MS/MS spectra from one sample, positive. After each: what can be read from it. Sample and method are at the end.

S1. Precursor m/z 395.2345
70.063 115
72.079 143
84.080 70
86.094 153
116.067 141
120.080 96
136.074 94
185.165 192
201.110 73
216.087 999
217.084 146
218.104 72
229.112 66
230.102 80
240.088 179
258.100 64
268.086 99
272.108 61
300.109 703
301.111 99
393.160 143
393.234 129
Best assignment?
Small ions: 120.080 C8H10N+, 84.080 C5H10N+, 72.079 C4H10N+. It comes off at 2.8 min.

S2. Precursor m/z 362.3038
91.053 999 C7H7+
92.055 125
133.101 69 C10H13+
212.872 42
265.010 49
270.240 473 C16H32NO2+
271.246 162
301.157 46
362.306 412 C23H40NO2+ (precursor)
Which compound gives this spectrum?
[M]+ of C23H40NO2; probably C[N+](C)(CCCCCCCCCCCCCC(=O)O)Cc1ccccc1 or a near isomer. Likely class: Benzene and substituted derivatives. It comes off at 5.2 min.
Candidates for C23H40NO2 [M]+, with the chance of each: C[N+](C)(CCCCCCCCCCCCCC(=O)O)Cc1ccccc1 75%; something else 25%

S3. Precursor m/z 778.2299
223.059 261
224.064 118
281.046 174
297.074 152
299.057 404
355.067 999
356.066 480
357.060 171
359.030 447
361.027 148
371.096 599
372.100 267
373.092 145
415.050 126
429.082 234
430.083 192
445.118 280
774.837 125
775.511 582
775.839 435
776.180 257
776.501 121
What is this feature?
Likely siloxane background ion. It comes off at 10.0 min.

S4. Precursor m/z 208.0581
65.038 42 C5H5+
79.053 40 C6H7+
84.957 100
89.037 232 C7H5+
91.053 76 C7H7+
92.049 217 C6H6N+
106.064 113 C7H8N+
107.047 134 C7H7O+
116.048 999 C8H6N+
117.052 146
134.058 367 C8H8NO+
135.065 88
144.044 653 C9H6NO+
145.050 58
148.038 195 C8H6NO2+
162.053 897 C9H8NO2+
163.055 112
Identity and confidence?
C10H10NO4+; most likely C10H9NO4 as [M+H]+. No structure assigned. This scan alone may not settle the call. It comes off at 1.7 min.
Candidates for C10H9NO4 [M+H]+, with the chance of each: 2-(7-hydroxy-2-oxo-1,3-dihydroindol-3-yl)acetic acid, O=C(O)CC1C(=O)Nc2c(O)cccc21 11%; 2-(6-hydroxy-2-oxo-1,3-dihydroindol-3-yl)acetic acid, O=C(O)CC1C(=O)Nc2cc(O)ccc21 4%; something else 85%

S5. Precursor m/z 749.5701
185.140 40
227.148 63
243.210 42 C18H27+
249.173 45
319.241 42 C24H31+
339.271 114
355.268 85
357.277 999 C24H37O2+
358.283 216 C24H38O2+•
359.283 46
What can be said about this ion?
Ion formula probably C48H77O6+. It comes off at 8.6 min.

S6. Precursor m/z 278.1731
69.069 479 C5H9+
84.080 179 C5H10N+ tetrahydropyridinium (piperidine type)
86.096 862 C5H12N+ (piece *N1CCCCC1)
91.055 104 C7H7+ benzyl/tropylium
103.053 362 C8H7+
107.047 140 C7H7O+ hydroxybenzyl
112.074 916 C6H10NO+ (piece *C(=O)N1CCCCC1)
119.085 151 C9H11+
123.042 999 C7H7O2+ (piece *Cc1ccc(O)c(O)c1)
124.044 69
131.048 648 C9H7O+
132.052 87
133.063 297 C9H9O+
147.078 223 C10H11O+
148.084 80
149.059 492 C9H9O2+
150.061 69
168.137 327 C10H18NO+ (piece *CCCCC(=O)N1CCCCC1)
169.142 97
193.083 75 C11H13O3+ (piece *C(=O)CCCCc1ccc(O)c(O)c1)
218.112 60
278.175 159 C16H24NO3+ (precursor)
Identity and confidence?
[M+H]+ of C16H23NO3, probably O=C(CCCCc1ccc(O)c(O)c1)N1CCCCC1. Likely class: Piperidines. It comes off at 4.3 min.
Candidates for C16H23NO3 [M+H]+, with the chance of each: O=C(CCCCc1ccc(O)c(O)c1)N1CCCCC1 74%; something else 26%

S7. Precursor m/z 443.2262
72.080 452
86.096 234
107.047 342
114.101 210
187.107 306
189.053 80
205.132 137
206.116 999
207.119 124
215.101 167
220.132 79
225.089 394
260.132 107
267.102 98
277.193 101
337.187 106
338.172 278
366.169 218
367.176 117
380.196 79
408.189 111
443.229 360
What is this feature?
Losses from the precursor: H2O + NH3 to 408.189. Small ions: 114.101 C5H12N3+, 86.096 C5H12N+, 72.080 C4H10N+. Often a marker: 86.096 (leucine or isoleucine immonium); isomers are possible. Tentative formulas, best first: C23H31N4O5+, score 0.22. It comes off at 3.1 min.

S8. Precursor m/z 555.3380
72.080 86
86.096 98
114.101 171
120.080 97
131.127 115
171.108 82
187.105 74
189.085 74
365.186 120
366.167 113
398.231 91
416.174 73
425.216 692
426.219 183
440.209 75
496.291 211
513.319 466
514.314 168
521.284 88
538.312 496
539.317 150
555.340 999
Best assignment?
Losses from the precursor: NH3 to 538.312. Small ions: 131.127 C5H15N4+, 120.080 C8H10N+, 114.101 C5H12N3+, 86.096 C5H12N+, 72.080 C4H10N+. Tentative formulas, best first: C25H44FN8O5+, score 0.32. It comes off at 2.9 min.

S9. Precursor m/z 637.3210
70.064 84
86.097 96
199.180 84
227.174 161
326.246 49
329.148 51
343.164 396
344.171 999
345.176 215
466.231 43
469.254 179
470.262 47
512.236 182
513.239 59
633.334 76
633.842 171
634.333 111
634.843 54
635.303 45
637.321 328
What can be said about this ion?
Small ions: 86.097 C5H12N+, 70.064 C4H8N+. It comes off at 3.8 min.

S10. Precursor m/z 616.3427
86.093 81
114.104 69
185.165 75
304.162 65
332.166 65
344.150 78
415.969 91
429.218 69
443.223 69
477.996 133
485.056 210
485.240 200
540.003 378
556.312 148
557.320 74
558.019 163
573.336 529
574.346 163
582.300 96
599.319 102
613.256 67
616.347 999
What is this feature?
Losses from the precursor: HNCO to 573.336. It comes off at 3.2 min.

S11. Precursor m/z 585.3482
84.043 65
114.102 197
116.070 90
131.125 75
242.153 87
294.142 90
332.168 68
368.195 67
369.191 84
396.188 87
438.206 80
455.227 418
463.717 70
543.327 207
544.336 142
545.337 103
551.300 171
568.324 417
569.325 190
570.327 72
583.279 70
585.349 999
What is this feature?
Small ions: 116.070 C5H10NO2+, 84.043 C4H6NO+. Often a marker: 84.043 (glutamate or glutamine fragment); isomers are possible. It comes off at 2.9 min.

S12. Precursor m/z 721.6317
95.086 69
111.078 65
111.118 52
121.102 57
149.130 70 C11H17+
153.124 52
191.176 73 C14H23+
215.177 51 C16H23+
217.194 65 C16H25+
247.241 140 C18H31+
265.251 321 C18H33O+
275.237 50
283.264 216
345.236 85
357.235 71
367.336 64
381.242 54
385.345 999 C27H45O+
386.353 265 C27H46O+•
387.351 80
661.468 113
662.468 81
Best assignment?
Ion formula probably C45H85O6+. It comes off at 7.2 min.

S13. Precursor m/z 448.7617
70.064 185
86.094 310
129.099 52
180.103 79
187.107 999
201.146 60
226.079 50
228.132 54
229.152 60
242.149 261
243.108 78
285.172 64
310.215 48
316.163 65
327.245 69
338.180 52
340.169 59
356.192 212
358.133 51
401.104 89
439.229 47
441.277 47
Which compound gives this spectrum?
Small ions: 86.094 C5H12N+, 70.064 C4H8N+. Often a marker: 86.094 (leucine or isoleucine immonium), 70.064 (proline immonium); isomers are possible. It comes off at 3.7 min.

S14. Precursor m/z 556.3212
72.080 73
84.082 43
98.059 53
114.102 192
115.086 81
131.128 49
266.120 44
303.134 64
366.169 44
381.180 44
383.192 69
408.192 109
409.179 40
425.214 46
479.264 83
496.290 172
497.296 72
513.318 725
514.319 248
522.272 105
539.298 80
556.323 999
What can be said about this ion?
Small ions: 131.128 C5H15N4+, 115.086 C5H11N2O+, 72.080 C4H10N+. It comes off at 3.1 min.

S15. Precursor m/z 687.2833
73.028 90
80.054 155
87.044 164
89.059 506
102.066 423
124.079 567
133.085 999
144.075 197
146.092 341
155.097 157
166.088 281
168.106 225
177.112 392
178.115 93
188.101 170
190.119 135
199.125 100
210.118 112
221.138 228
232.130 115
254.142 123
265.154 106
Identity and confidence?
Small ions: 89.059 C4H9O2+, 87.044 C4H7O2+, 73.028 C3H5O2+. Often a marker: 89.059 (polyethylene glycol unit); isomers are possible. It comes off at 5.3 min.

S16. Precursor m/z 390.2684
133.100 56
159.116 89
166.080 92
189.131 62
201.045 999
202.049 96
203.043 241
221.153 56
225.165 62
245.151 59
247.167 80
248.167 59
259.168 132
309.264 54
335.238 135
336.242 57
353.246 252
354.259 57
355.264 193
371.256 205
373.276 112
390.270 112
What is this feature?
Ion formula probably C24H37O4+. The selected precursor is its M+1 isotope peak. It comes off at 4.7 min.

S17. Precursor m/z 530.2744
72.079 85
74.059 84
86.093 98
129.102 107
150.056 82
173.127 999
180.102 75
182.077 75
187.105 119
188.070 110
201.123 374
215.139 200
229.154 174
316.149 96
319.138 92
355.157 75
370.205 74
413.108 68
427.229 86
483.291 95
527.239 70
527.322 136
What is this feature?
Small ions: 74.059 C3H8NO+. It comes off at 3.3 min.

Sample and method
Organism: Homo sapiens
MS platform: maXis
Preparation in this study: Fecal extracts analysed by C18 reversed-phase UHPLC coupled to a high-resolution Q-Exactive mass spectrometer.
Material: feces
Clinical group: Crohn's disease
Project: IBD Severity Part 2 Human Samples
